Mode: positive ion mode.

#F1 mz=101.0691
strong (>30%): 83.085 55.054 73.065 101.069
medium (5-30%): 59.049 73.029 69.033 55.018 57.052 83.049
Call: Fragments with one fitting formula: 73.065 C4H9O+, 69.033 C4H5O+. tR 271 s.

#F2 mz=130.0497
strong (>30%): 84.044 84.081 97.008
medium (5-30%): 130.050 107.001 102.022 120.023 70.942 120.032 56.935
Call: Ion formula C5H8NO3+; adduct and structure open. tR 260 s.

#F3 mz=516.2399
strong (>30%): 244.129 [C10H18N3O4+] 331.160 [C13H23N4O6+ loss of C7H11N3O3]
medium (5-30%): 147.076 [C5H11N2O3+] 186.087 [C7H12N3O3+] 313.150 185.092 [C8H13N2O3+] 70.065 [C4H8N+] 157.096 [C7H13N2O2+]
weak (<5%): 273.120 [C10H17N4O5+] 498.226
Call: Ion formula probably C20H34N7O9+. tR 265 s.
Possible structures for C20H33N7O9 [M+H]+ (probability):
CC(N)C(=O)NC(CC(N)=O)C(=O)NC(CO)C(=O)N1CCCC1C(=O)NC(CCC(N)=O)C(=O)O (in silico): 8%
NCC(=O)NC(CCC(N)=O)C(=O)NC(CO)C(=O)N1CCCC1C(=O)NC(CCC(N)=O)C(=O)O (in silico): 6%
something else: 86%

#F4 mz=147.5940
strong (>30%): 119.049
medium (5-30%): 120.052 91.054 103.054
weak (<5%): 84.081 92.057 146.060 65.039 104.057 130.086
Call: Unassigned. tR 271 s.

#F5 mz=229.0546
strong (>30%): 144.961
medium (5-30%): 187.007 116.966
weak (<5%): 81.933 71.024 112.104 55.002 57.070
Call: Losses from the precursor: C3H6 to 187.007. Tentative formulas, best first: C12H15Cl2+ (score 0.14, explains 58%). tR 258 s.

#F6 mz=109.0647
strong (>30%): 109.065 [C7H9O+ precursor] 81.033 [C5H5O+ loss of C2H4] 67.054 [C5H7+ loss of C2H2O] 72.937 53.039 [C4H5+ loss of C3H4O] 90.947
medium (5-30%): 81.070 [C6H9+ loss of CO] 79.054 [C6H7+ loss of CH2O] 94.041 [C6H6O+•] 107.049
Call: Ion C7H9O+, likely [M+H]+ of C7H8O; structure open. tR 271 s.

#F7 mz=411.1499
strong (>30%): 136.076 [C8H10NO+] 133.061 [C4H9N2O3+] 279.097 [C13H15N2O5+ loss of C4H8N2O3] 251.102 [C12H15N2O4+ loss of C5H8N2O4]
medium (5-30%): 248.087 [C8H14N3O6+ loss of C9H9NO2] 233.092 [C12H13N2O3+ loss of C5H10N2O5] 231.062 [C8H11N2O6+ loss of C9H12N2O2] 230.077 [C8H12N3O5+ loss of C9H11NO3] 207.112 [C11H15N2O2+] 87.055 [C3H7N2O+]
Call: Tentatively Tyr-Asp-Asn, NC(=O)CC(NC(=O)C(CC(=O)O)NC(=O)C(N)Cc1ccc(O)cc1)C(=O)O or a related isomer (C17H22N4O8, [M+H]+). tR 258 s.
Possible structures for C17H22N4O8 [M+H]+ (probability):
Tyr-Asp-Asn, NC(=O)CC(NC(=O)C(CC(=O)O)NC(=O)C(N)Cc1ccc(O)cc1)C(=O)O: 63%
something else: 37%

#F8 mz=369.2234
strong (>30%): 369.224 [C16H29N6O4+ precursor]
medium (5-30%): 213.123 [C10H17N2O3+ loss of C6H12N4O] 157.108 [C6H13N4O+] 254.161 [C11H20N5O2+ loss of C5H9NO2] 352.197 [C16H26N5O4+ loss of NH3] 351.213 [C16H27N6O3+ loss of H2O] 70.065 [C4H8N+] 112.087 [C5H10N3+]
weak (<5%): 272.171 [C11H22N5O3+ loss of C5H7NO] 310.176 [C15H24N3O4+ loss of CH5N3]
Call: [M+H]+ of C16H28N6O4; probably H-arg-pro-pro-oh sulfate salt, NC(N)=NCCCC(N)C(=O)N1CCCC1C(=O)N1CCCC1C(=O)O or a near isomer. tR 273 s.
Possible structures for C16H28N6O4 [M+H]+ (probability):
H-arg-pro-pro-oh sulfate salt, NC(N)=NCCCC(N)C(=O)N1CCCC1C(=O)N1CCCC1C(=O)O: 77%
something else: 23%

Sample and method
Organism: Homo sapiens
Preparation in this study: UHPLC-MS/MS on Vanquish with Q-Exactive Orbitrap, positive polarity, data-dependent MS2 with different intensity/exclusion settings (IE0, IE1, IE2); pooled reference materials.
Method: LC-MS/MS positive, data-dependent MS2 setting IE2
Material: saliva
Project: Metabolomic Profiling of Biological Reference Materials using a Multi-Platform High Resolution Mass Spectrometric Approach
